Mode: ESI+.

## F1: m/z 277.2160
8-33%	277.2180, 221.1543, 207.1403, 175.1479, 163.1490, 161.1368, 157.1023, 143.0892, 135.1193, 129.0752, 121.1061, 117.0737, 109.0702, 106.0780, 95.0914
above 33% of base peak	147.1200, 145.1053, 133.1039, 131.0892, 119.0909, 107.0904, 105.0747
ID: Composition C18H29O2+; not identified further. This scan alone may not settle the call. Some main peaks are unassigned, so the spectrum may be mixed. Observed at 5.3 min.

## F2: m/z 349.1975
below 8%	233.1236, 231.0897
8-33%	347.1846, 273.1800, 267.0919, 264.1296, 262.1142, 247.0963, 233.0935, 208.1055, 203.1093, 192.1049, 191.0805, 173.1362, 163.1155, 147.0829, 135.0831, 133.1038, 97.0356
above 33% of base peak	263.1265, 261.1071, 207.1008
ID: Ion formula probably C18H30NaO5+. Estimated probability 0.60. Observed at 5.3 min.

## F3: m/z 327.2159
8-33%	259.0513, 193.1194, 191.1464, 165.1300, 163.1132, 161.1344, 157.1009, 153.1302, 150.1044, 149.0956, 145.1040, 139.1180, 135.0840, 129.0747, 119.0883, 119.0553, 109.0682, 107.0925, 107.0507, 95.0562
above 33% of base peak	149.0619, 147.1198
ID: Fragment formulas: 161.1344 C12H17+, 107.0507 C7H7O+. Ion formula probably C18H31O5+. Some main peaks are unassigned, so the spectrum may be mixed. Observed at 5.4 min.

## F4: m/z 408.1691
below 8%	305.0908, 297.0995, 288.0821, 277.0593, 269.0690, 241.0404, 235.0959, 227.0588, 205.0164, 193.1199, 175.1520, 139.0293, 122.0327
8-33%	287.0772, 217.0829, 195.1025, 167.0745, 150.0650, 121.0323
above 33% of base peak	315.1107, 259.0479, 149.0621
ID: Not annotated. Observed at 5.4 min.

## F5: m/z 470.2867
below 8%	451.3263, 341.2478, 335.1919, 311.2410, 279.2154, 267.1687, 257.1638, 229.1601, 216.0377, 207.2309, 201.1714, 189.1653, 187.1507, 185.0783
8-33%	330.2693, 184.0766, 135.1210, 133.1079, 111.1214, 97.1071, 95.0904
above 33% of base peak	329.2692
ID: Main product ions: 341.2478 C16H38O5P+, 329.2692 C19H37O4+, 184.0766 C12H10NO+. Ion formula probably C21H45NO8P+. Estimated probability 0.70. Observed at 5.5 min.

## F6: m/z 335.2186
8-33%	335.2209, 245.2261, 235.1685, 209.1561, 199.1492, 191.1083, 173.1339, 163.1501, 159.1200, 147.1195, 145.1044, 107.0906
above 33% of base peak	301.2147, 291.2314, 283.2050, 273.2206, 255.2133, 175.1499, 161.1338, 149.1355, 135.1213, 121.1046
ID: Ion formula probably C18H32NaO4+. This scan alone may not settle the call. Observed at 5.5 min.

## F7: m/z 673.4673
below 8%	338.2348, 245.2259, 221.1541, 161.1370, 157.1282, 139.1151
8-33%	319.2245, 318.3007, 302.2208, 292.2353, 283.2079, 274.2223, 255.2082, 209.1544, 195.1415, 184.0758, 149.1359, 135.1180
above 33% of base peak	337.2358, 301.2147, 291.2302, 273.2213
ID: Composition C40H65O8+; not identified further. This scan alone may not settle the call. Observed at 5.5 min.

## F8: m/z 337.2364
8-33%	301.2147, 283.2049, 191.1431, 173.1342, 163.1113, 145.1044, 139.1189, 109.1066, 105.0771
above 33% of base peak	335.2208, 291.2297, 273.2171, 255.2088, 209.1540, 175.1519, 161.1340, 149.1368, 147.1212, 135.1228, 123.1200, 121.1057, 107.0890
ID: Composition C20H33O4+; not identified further. This scan alone may not settle the call. Some main peaks are unassigned, so the spectrum may be mixed. Observed at 5.6 min.

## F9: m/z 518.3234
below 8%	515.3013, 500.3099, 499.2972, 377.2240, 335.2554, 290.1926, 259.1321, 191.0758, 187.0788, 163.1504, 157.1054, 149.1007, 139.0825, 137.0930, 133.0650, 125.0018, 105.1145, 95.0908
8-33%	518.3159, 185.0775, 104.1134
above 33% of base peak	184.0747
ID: Tentatively the lipid LPC 18:3 (C26H48NO7P, [M+H]+). Estimated probability 0.58. Observed at 5.6 min.

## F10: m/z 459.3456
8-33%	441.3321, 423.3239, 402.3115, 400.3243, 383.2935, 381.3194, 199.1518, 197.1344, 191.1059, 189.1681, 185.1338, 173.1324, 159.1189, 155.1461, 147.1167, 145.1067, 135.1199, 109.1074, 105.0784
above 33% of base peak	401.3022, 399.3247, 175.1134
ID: Ion formula probably C29H47O4+. This scan alone may not settle the call. Observed at 5.6 min.

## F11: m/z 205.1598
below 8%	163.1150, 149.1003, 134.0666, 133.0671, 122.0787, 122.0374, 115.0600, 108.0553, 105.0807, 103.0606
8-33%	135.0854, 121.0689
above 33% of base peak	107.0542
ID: Ion formula probably C14H21O+. This scan alone may not settle the call. Some main peaks are unassigned, so the spectrum may be mixed. Observed at 5.6 min.

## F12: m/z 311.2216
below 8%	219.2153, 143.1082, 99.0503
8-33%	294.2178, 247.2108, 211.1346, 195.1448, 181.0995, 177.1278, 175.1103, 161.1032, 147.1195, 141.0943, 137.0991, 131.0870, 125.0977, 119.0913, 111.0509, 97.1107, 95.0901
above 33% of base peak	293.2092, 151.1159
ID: C18H31O4+; most likely C18H30O4 as [M+H]+. No structure assigned. Some main peaks are unassigned, so the spectrum may be mixed. Observed at 5.6 min.

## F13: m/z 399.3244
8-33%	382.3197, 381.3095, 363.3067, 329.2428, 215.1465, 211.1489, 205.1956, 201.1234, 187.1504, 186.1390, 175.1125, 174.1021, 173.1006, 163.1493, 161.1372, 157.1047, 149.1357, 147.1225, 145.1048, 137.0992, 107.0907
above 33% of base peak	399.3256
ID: Fragment formulas: 211.1489 C16H19+, 175.1125 C12H15O+. Ion formula probably C27H43O2+. Observed at 5.7 min.

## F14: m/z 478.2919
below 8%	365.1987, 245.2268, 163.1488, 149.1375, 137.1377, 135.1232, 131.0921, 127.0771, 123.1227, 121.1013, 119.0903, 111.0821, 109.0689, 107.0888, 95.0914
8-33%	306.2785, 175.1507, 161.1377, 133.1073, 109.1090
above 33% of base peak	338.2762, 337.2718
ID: Composition C23H45NO7P+; not identified further. This scan alone may not settle the call. Observed at 5.7 min.

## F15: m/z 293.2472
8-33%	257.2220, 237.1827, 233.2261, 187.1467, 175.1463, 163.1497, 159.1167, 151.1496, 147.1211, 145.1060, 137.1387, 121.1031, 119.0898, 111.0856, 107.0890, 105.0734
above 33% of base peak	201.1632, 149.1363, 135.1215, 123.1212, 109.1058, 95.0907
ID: Composition C19H33O2+; not identified further. Some main peaks are unassigned, so the spectrum may be mixed. Observed at 5.7 min.

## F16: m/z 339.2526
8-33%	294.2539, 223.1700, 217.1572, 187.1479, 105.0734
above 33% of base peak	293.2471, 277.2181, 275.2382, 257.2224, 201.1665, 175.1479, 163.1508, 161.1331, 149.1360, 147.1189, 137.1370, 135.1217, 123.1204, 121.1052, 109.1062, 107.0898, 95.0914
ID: Composition C20H35O4+; not identified further. This scan alone may not settle the call. Some main peaks are unassigned, so the spectrum may be mixed. Observed at 5.7 min.

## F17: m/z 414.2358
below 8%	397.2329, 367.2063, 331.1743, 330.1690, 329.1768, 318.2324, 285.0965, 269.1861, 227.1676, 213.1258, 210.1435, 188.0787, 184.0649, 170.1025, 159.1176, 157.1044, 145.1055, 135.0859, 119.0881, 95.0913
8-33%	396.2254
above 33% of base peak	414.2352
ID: C21H33N3NaO4+; most likely C21H33N3O4 as [M+Na]+. No structure assigned. This ion alone may not settle the call. Estimated probability 0.77. Observed at 5.7 min.

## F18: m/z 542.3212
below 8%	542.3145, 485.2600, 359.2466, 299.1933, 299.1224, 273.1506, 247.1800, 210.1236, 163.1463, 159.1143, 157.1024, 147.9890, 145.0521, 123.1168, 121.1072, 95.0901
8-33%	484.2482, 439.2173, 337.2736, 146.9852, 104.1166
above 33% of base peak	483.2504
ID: Tentatively the lipid LPC 18:2 (C26H50NO7P, [M+Na]+). This scan alone may not settle the call. Estimated probability 0.56. Observed at 5.8 min.

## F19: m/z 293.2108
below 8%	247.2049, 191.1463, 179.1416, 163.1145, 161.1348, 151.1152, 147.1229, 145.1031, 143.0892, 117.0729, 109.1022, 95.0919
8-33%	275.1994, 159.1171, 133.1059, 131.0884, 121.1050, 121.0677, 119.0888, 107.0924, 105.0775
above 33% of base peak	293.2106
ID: Composition C18H29O3+; not identified further. Observed at 5.9 min.

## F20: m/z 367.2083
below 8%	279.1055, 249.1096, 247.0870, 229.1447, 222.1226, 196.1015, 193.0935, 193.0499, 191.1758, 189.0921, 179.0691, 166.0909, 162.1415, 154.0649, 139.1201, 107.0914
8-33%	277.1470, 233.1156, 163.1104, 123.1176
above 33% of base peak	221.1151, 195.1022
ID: Ion formula probably C18H32NaO6+. Estimated probability 0.75. Observed at 5.9 min.

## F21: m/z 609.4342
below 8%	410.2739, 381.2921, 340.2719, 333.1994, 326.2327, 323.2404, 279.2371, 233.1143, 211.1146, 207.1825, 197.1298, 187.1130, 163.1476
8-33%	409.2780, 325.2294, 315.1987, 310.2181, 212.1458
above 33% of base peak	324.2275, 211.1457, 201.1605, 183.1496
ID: Fragment formulas: 409.2780 C16H37N6O6+, 310.2181 C21H28NO+, 212.1458 C15H18N+, 211.1457 C11H19N2O2+, 201.1605 C10H21N2O2+, 183.1496 C10H19N2O+. C31H57N6O6+; most likely C31H56N6O6 as [M+H]+. No structure assigned. Estimated probability 0.79. Observed at 5.9 min.
Structure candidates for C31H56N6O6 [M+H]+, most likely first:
- CCC(C)C(NC(=O)C1CCCN1)C(=O)NC(CC(C)C)C(=O)NC(C)(C)C(=O)N1CCCC1C(=O)NC(CO)C(C)C, p=12%
- something else, p=88%

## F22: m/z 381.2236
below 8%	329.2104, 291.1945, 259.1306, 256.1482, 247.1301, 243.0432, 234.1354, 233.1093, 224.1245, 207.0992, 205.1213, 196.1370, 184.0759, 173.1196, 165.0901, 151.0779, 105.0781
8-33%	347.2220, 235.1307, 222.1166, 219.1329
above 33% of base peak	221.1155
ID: C19H34NaO6+; most likely C19H34O6 as [M+Na]+. No structure assigned. This scan alone may not settle the call. Estimated probability 0.84. Observed at 6.0 min.
Structure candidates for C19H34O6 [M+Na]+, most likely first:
- CCCCCC(OO)C1CC(C=CCCCCCCC(=O)OC)OO1 (in silico), p=8%
- something else, p=92%

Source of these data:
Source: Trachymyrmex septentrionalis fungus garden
Acquired on: maXis
Time: day 2
Extract: dichloromethane:methanol 2:1
Treatment: Trichoderma sp. JKS1884
Material: fungus garden
Dataset: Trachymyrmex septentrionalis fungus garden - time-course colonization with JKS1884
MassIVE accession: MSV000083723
